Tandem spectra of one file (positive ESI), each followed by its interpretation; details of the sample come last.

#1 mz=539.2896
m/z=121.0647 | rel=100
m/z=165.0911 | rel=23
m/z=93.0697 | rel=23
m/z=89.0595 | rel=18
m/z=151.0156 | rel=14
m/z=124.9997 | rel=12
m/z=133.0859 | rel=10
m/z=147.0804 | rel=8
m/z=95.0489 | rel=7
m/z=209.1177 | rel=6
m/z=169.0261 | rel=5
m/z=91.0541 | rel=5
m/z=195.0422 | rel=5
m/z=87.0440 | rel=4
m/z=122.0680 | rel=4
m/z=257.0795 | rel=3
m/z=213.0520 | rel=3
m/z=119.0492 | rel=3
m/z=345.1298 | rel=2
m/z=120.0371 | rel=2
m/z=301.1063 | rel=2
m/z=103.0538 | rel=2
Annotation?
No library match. No formula scored well. Low-mass fragments fit 165.0911 C10H13O2+, 133.0859 C6H13O3+, 121.0647 C8H9O+, 95.0489 C6H7O+, 93.0697 C7H9+, 91.0541 C7H7+, 89.0595 C4H9O2+. Often a marker: 89.0595 (polyethylene glycol unit); isomers are possible. Retention 506 s.

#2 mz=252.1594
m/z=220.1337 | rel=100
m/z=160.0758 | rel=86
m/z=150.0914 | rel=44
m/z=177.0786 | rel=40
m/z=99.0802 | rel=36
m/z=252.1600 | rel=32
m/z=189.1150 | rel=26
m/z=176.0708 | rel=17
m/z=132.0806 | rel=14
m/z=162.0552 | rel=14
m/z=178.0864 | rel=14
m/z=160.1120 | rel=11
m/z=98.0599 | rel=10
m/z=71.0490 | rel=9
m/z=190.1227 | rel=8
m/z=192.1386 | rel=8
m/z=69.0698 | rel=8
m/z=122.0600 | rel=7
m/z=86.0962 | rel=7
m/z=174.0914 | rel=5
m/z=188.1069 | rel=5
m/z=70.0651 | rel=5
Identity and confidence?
Ion C14H22NO3+, likely [M+H]+ of C14H21NO3; structure open. Estimated probability 0.77. Retention 515 s.
Peak assignments: 69.0698 C5H9+; 70.0651 C4H8N+; 71.0490 C4H7O+; 86.0962 C5H12N+; 98.0599 C5H8NO+; 99.0802 C6H11O+; 122.0600 C7H8NO+; 132.0806 C9H10N+; 150.0914 C9H12NO+; 160.1120 C11H14N+; 174.0914 C11H12NO+; 177.0786 C10H11NO2+•; 178.0864 C10H12NO2+; 188.1069 C12H14NO+; 189.1150 C12H15NO+•; 190.1227 C12H16NO+; 192.1386 C12H18NO+; 220.1337 C13H18NO2+; 252.1600 precursor

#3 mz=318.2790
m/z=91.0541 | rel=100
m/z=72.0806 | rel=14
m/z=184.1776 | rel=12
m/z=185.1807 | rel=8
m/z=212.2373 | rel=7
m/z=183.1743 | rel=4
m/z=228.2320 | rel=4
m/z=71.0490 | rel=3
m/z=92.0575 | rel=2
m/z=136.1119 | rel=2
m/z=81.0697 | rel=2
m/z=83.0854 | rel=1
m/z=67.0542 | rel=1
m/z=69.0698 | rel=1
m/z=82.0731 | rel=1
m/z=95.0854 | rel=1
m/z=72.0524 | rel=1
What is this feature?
Ion formula probably C21H36NO+. Estimated probability 0.51. Retention 516 s.
Peak assignments: 72.0806 C4H10N+; 91.0541 C7H7+; 183.1743 C12H23O+; 212.2373 C14H30N+

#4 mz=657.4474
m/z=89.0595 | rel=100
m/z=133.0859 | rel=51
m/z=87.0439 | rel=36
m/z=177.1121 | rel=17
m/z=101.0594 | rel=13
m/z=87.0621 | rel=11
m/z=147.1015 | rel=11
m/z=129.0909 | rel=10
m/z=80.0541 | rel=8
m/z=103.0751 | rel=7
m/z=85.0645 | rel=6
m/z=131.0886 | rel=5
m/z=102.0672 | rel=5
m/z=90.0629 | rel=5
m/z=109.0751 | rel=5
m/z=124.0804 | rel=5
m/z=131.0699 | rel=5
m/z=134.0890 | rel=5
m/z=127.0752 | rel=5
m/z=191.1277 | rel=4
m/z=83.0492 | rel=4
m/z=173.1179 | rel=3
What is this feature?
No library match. No formula scored well. Low-mass fragments fit 147.1015 C7H15O3+, 133.0859 C6H13O3+, 129.0909 C7H13O2+, 103.0751 C5H11O2+, 101.0594 C5H9O2+, 89.0595 C4H9O2+, 87.0439 C4H7O2+, 85.0645 C5H9O+. Often a marker: 133.0859 (polyethylene glycol unit), 89.0595 (polyethylene glycol unit); isomers are possible. Retention 538 s.

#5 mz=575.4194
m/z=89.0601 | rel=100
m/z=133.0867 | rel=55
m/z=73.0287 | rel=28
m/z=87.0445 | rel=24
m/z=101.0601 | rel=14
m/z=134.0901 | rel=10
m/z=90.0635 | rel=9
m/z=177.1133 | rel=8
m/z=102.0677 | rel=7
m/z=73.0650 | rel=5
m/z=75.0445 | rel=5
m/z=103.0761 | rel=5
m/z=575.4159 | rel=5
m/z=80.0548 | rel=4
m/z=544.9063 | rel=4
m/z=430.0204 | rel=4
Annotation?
Ion C27H60NO11+, likely [M+NH4]+ of C27H56O11; structure open. The selected precursor is its M+1 isotope peak. Estimated probability 0.76. Retention 542 s.

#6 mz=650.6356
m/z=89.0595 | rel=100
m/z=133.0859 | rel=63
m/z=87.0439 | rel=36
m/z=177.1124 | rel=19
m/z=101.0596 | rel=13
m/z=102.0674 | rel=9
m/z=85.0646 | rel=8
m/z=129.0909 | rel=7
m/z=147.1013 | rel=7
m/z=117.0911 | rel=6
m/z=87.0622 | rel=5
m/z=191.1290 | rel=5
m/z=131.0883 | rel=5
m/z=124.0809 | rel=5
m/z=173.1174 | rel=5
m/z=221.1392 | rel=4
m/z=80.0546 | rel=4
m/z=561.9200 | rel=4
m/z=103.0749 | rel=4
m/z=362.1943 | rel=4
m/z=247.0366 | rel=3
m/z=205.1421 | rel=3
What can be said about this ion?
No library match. No formula scored well. Low-mass fragments fit 147.1013 C7H15O3+, 133.0859 C6H13O3+, 129.0909 C7H13O2+, 117.0911 C6H13O2+, 101.0596 C5H9O2+, 89.0595 C4H9O2+, 87.0439 C4H7O2+, 85.0646 C5H9O+. Often a marker: 133.0859 (polyethylene glycol unit), 89.0595 (polyethylene glycol unit); isomers are possible. Retention 549 s.

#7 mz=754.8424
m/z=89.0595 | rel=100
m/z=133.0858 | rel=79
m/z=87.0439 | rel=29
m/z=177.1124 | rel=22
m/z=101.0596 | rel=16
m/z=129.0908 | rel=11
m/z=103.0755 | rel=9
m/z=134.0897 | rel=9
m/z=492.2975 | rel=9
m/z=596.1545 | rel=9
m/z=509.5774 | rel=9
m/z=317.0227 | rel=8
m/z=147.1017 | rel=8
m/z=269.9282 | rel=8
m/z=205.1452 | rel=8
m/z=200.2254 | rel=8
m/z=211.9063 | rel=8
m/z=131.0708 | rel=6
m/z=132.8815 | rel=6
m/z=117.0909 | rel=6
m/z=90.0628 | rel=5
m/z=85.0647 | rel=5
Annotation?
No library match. No formula scored well. Low-mass fragments fit 147.1017 C7H15O3+, 133.0858 C6H13O3+, 129.0908 C7H13O2+, 117.0909 C6H13O2+, 103.0755 C5H11O2+, 101.0596 C5H9O2+, 89.0595 C4H9O2+, 87.0439 C4H7O2+. Often a marker: 133.0858 (polyethylene glycol unit), 89.0595 (polyethylene glycol unit); isomers are possible. Retention 552 s.

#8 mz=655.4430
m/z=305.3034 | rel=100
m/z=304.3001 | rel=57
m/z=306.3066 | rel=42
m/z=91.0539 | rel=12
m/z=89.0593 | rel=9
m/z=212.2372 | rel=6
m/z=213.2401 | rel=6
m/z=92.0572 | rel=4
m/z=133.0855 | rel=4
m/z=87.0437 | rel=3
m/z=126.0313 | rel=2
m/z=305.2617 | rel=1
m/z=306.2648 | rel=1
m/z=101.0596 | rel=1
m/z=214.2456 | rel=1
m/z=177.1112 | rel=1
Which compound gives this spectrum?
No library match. No formula scored well. Low-mass fragments fit 91.0539 C7H7+, 89.0593 C4H9O2+. Retention 558 s.

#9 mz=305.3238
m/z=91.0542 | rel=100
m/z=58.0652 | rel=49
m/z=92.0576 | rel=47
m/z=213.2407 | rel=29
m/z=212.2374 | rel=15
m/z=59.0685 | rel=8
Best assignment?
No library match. No formula scored well. Low-mass fragments fit 91.0542 C7H7+, 58.0652 C3H8N+. Often a marker: 91.0542 (benzyl or tropylium); isomers are possible. Retention 560 s.

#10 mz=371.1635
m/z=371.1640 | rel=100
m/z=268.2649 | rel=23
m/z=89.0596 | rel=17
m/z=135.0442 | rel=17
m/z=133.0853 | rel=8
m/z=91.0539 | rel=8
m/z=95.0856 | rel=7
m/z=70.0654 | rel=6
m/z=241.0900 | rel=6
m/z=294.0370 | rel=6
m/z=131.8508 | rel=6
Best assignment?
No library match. No formula scored well. Low-mass fragments fit 95.0856 C7H11+, 91.0539 C7H7+, 89.0596 C4H9O2+, 70.0654 C4H8N+. Often a marker: 91.0539 (benzyl or tropylium), 89.0596 (polyethylene glycol unit), 70.0654 (proline immonium); isomers are possible. Retention 564 s.

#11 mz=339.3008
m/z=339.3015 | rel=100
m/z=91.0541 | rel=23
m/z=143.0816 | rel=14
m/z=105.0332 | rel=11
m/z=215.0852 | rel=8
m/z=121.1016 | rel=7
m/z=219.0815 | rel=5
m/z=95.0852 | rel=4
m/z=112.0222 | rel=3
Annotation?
Ion formula probably C20H39N2O2+. Estimated probability 0.52. Retention 573 s.
Peak assignments: 91.0541 C7H7+; 95.0852 C7H11+; 105.0332 C7H5O+; 121.1016 C9H13+; 143.0816 C6H11N2O2+; 339.3015 precursor

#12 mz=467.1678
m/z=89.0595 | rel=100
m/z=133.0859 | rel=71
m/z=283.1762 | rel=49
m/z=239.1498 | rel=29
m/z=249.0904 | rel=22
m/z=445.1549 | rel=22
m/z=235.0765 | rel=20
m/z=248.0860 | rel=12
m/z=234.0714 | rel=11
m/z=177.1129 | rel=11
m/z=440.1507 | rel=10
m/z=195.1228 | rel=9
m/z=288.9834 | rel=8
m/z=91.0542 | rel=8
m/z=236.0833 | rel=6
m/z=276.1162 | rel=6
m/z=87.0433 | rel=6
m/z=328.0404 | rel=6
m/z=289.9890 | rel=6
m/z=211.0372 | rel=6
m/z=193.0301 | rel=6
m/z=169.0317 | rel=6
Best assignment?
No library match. No formula scored well. Low-mass fragments fit 133.0859 C6H13O3+, 91.0542 C7H7+, 89.0595 C4H9O2+. Often a marker: 133.0859 (polyethylene glycol unit), 89.0595 (polyethylene glycol unit); isomers are possible. Retention 575 s.

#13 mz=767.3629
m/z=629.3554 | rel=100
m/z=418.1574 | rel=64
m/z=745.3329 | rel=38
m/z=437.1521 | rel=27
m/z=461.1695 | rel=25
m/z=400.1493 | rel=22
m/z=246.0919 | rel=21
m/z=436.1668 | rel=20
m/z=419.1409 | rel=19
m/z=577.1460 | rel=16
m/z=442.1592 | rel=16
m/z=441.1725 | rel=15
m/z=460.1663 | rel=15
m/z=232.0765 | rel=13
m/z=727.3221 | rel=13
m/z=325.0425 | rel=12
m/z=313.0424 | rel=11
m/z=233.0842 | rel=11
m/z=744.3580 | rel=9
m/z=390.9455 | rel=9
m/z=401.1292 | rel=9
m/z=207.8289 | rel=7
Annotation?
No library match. No formula scored well. Retention 575 s.

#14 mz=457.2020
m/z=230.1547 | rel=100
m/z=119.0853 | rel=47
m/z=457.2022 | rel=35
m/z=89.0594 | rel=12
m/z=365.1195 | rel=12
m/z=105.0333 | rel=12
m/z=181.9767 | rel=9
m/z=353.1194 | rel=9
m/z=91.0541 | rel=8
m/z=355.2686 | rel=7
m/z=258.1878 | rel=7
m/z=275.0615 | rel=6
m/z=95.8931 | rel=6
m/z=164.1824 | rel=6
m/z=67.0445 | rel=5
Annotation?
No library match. No formula scored well. Low-mass fragments fit 119.0853 C9H11+, 91.0541 C7H7+, 89.0594 C4H9O2+. Retention 579 s.

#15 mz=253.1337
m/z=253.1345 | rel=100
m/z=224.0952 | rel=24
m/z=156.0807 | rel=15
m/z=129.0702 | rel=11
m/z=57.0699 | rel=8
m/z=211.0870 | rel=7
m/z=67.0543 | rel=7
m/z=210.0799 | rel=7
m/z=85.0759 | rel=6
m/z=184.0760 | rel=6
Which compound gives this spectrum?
Ion formula C16H17N2O+; adduct and structure open. Estimated probability 0.97. Retention 579 s.
Peak assignments: 57.0699 C4H9+; 67.0543 C5H7+; 85.0759 C4H9N2+; 129.0702 C10H9+; 156.0807 C11H10N+; 184.0760 C12H10NO+; 211.0870 C13H11N2O+; 253.1345 precursor

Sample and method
Organism or sample type: Escherichia coli
MS platform: Orbitrap ID-X
Method: Orbitrap ID-X LC-MS/MS
Extract: butanol
Dataset: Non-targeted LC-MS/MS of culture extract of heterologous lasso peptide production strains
Tags: Lasso Peptides, Heterologous Production, Natural Products
